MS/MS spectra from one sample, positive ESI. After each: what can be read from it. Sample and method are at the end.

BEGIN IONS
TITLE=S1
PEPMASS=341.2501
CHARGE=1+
67.055 109 C5H7+
69.071 43 C5H9+
77.006 143 C2H5OS+
79.055 43 C6H7+
81.070 139 C6H9+
83.086 40 C6H11+
93.070 71 C7H9+
95.016 220 C2H7O2S+
95.086 161 C7H11+
107.086 59 C8H11+
109.102 79 C8H13+
118.032 25
121.032 28 C4H9O2S+
121.101 83 C9H13+
123.117 29 C9H15+
133.032 40 C5H9O2S+
135.117 64 C10H15+
143.052 27
147.047 66 C6H11O2S+
157.068 26
161.063 57 C7H13O2S+
171.083 33
175.079 33 C8H15O2S+
217.126 32 C11H21O2S+
231.142 27 C12H23O2S+
247.242 34 C18H31+ (C2H6O2S lost)
323.240 673
341.250 999 precursor
END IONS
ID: Ion formula probably C20H37O2S+. A better scan would help confirm this. Estimated probability 0.75. Retention time: 795 s.

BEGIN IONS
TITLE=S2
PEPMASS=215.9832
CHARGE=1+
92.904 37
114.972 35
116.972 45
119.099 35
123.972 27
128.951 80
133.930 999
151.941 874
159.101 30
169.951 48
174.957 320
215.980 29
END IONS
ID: Likely inorganic or metal-containing ion. Estimated probability 0.80. Retention time: 796 s.

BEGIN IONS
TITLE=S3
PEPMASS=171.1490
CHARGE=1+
55.055 22 C4H7+
57.071 16
72.045 249 C3H6NO+ (C6H13N lost)
73.029 27
74.950 14
83.086 62 C6H11+ (C3H8N2O lost)
88.953 56
89.071 417 C3H9N2O+ (C6H10 lost)
93.071 14
101.060 30
106.977 17
109.979 28
111.044 14
114.957 15
117.980 35
118.984 102
126.956 27
127.989 25
129.979 17
130.009 17
130.018 13
130.023 66
139.988 44
140.996 19
148.019 21
148.027 16
154.907 20
171.149 999 precursor
END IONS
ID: Tentatively 3-Cyclohexyl-1,1-dimethylurea, CN(C)C(=O)NC1CCCCC1 (C9H18N2O, [M+H]+). Estimated probability 0.69. Retention time: 796 s.
Candidates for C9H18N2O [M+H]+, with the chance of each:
3-Cyclohexyl-1,1-dimethylurea, CN(C)C(=O)NC1CCCCC1, p=69%
not listed, p=31%

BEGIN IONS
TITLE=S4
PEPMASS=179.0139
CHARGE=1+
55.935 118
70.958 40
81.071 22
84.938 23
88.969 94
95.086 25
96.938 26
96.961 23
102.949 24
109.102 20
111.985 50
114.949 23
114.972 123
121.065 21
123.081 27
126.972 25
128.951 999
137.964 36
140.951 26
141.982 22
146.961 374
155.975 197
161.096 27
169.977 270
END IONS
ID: Likely inorganic or metal-containing ion. Estimated probability 0.80. Retention time: 796 s.

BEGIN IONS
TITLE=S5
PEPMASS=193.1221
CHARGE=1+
56.965 10
57.071 219 C4H9+
58.074 7
71.061 34
81.070 6
95.086 9
100.991 21
105.034 94 C7H5O+ (C5H12O lost)
106.037 12
107.960 19
109.065 23 C7H9O+ (C5H8O lost)
110.009 6
111.009 7
119.002 24
125.964 5
128.019 12
129.020 33
133.101 5
137.012 7
137.060 205 C8H9O2+ (C4H8 lost)
142.018 37
160.028 20
160.991 21
169.978 7
175.148 9
179.002 61
180.005 10
193.122 999 precursor
END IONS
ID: Likely formula C12H16O2 ([M+H]+, ion C12H17O2+). Estimated probability 0.82. Retention time: 797 s.

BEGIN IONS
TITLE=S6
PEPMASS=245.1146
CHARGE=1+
57.071 63 C4H9+
67.055 64 C5H7+
69.071 47 C5H9+
81.070 77 C6H9+
87.924 48
95.086 103 C7H11+
107.050 48 C7H7O+
109.101 159 C8H13+
121.065 483 C8H9O+
128.086 43
137.096 75 C9H13O+
147.080 46
147.117 43 C11H15+ (C2H3NaO3 lost)
158.811 43
183.122 89
185.097 61 C13H13O+ (H5NaO2 lost)
189.091 118 C12H13O2+ (CH5NaO lost)
192.127 63
193.135 123
202.140 54
204.135 64
215.827 52
217.159 48
222.060 52
227.144 71
231.815 59
245.115 999 precursor
END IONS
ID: Ion formula probably C13H18NaO3+. Estimated probability 0.57. Retention time: 797 s.

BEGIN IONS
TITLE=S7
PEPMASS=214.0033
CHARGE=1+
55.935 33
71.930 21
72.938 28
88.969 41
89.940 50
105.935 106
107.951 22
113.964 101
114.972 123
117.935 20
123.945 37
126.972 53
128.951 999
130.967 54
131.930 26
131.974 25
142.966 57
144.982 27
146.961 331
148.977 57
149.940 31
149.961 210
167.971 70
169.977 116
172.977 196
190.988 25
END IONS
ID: Likely inorganic or metal-containing ion. Estimated probability 0.80. Retention time: 797 s.

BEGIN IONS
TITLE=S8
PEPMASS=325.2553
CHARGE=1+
55.055 35
67.055 126 C5H7+
69.070 61 C5H9+
75.027 31
77.006 562 C2H5OS+
81.070 223 C6H9+
83.086 50 C6H11+
95.016 961
95.086 262 C7H11+
97.102 50 C7H13+
109.032 28
109.101 178 C8H13+
117.037 68 C5H9OS+
118.032 141
123.117 86 C9H15+
131.052 51 C6H11OS+
135.047 32
137.132 37
145.068 63 C7H13OS+
147.084 35
159.084 67 C8H15OS+
171.083 37
173.099 59
187.115 40
201.130 31
247.242 66 C18H31+ (C2H6OS lost)
307.245 103
325.255 999 precursor
END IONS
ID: Ion formula probably C20H37OS+. Another ion of the same compound would help confirm this. Estimated probability 0.61. Retention time: 798 s.

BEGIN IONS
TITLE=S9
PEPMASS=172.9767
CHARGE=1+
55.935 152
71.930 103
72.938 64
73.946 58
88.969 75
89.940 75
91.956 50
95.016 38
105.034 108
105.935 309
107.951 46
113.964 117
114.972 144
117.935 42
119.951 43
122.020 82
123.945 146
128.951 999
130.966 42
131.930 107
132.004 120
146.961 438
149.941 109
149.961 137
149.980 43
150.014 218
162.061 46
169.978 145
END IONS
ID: Likely inorganic or metal-containing ion. Estimated probability 0.80. Retention time: 798 s.

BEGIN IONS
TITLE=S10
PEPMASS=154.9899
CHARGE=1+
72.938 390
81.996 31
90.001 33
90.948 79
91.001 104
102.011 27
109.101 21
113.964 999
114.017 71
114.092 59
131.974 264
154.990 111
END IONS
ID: Probably not a sample metabolite as such: iron adduct ion, FeC4H7N2O+. Estimated probability 0.86. Retention time: 798 s.

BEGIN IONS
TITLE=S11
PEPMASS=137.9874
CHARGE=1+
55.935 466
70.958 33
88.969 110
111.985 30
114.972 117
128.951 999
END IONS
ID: Likely inorganic or metal-containing ion. Estimated probability 0.80. Retention time: 798 s.

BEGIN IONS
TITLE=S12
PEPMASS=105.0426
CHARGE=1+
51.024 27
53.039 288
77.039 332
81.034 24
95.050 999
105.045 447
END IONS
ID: By mass alone: 53.039 C4H5+. No formula scored well. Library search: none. Retention time: 798 s.

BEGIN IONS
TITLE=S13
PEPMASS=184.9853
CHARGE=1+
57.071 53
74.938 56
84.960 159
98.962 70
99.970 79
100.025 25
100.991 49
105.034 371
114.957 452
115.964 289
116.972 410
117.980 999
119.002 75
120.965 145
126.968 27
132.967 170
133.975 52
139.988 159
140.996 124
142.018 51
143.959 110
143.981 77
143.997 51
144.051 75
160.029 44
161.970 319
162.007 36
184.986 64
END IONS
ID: Likely inorganic or metal-containing ion. Estimated probability 0.80. Retention time: 798 s.

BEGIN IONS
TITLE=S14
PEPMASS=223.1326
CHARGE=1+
57.071 110 C4H9+
67.055 63 C5H7+
69.070 78 C5H9+
72.045 63
81.070 82 C6H9+
85.065 76 C5H9O+
86.061 244
96.972 61
105.034 999 C7H5O+
109.101 92 C8H13+
112.967 79
121.101 59 C9H13+
123.117 61 C9H15+
135.117 65 C10H15+ (C3H4O3 lost)
137.096 69 C9H13O+ (C4H6O2 lost)
140.961 183
149.023 281
149.059 59 C9H9O2+ (C4H10O lost)
152.074 62
158.972 126
163.111 61
167.070 191 C9H11O3+ (C4H8 lost)
176.981 56
187.090 76
205.159 121
207.032 102
220.225 76
223.132 68 precursor
END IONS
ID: Likely formula C13H18O3 ([M+H]+, ion C13H19O3+). Estimated probability 0.80. Retention time: 799 s.
Candidates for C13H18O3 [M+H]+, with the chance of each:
2-butoxyethyl benzoate, CCCCOCCOC(=O)c1ccccc1, p=35%
not listed, p=65%

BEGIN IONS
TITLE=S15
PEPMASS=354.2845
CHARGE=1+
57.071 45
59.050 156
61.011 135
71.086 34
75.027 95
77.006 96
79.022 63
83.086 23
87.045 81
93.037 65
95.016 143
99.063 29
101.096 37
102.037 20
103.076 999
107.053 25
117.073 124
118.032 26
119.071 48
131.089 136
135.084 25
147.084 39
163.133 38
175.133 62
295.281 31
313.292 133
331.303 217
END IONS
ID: By mass alone: 103.076 C5H11O2+, 87.045 C4H7O2+, 59.050 C3H7O+. No formula scored well. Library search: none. Retention time: 800 s.

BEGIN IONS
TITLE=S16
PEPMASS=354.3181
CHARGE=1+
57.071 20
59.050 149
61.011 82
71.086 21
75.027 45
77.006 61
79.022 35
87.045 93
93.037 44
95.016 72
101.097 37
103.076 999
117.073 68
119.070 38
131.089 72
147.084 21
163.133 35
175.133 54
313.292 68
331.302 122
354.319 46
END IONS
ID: By mass alone: 103.076 C5H11O2+, 87.045 C4H7O2+, 59.050 C3H7O+. No formula scored well. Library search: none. Retention time: 801 s.

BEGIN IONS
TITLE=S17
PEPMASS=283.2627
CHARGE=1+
55.055 55 C4H7+
57.071 77 C4H9+
67.055 96 C5H7+
69.071 171 C5H9+
81.070 177 C6H9+
83.086 129 C6H11+
89.060 62
95.016 102
95.086 245 C7H11+
97.102 87 C7H13+
107.086 47 C8H11+
109.102 235 C8H13+
121.102 46 C9H13+
123.117 56 C9H15+
135.117 75 C10H15+
149.133 53 C11H17+
190.873 51
208.884 66
213.889 123
217.120 45
218.868 81
231.899 214
236.878 132
241.884 203
247.242 66 C18H31+ (2 H2O lost)
259.894 168
266.104 47
283.263 999 precursor
END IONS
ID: Ion formula probably C18H35O2+. Estimated probability 0.76. Retention time: 801 s.

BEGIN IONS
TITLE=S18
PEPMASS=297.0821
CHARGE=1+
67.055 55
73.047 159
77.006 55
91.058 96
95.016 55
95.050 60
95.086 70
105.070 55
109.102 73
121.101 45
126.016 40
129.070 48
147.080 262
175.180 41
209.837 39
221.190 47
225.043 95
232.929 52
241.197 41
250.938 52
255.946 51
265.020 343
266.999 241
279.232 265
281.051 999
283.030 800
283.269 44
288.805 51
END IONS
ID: Likely siloxane background ion. Estimated probability 0.95. Retention time: 802 s.

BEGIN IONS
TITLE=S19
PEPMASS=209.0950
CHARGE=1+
72.045 503 C3H6NO+
78.985 36
84.960 55
96.996 74 CH5O3S+
117.960 94
120.048 266 C4H10NOS+ (C3H7NO2 lost)
138.058 212 C4H12NO2S+ (C3H5NO lost)
145.079 30
146.063 57 C6H12NOS+ (CH5NO2 lost)
150.022 46 C4H8NO3S+ (C3H9N lost)
164.074 87 C6H14NO2S+ (CH3NO lost)
173.074 560 C7H13N2OS+ (2 H2O lost)
181.100 75 C6H17N2O2S+ (CO lost)
185.997 21
188.106 44
191.085 241 C7H15N2O2S+ (H2O lost)
192.069 999 C7H14NO3S+ (NH3 lost)
209.095 824 precursor
END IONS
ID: Ion formula probably C7H17N2O3S+. The call may need more than this one scan. Estimated probability 0.84. Retention time: 802 s.

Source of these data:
Acquired on: Q Exactive
Method: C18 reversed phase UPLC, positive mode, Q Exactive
Run type: blank
Study: Massive Cotton pos gutcontent faeces
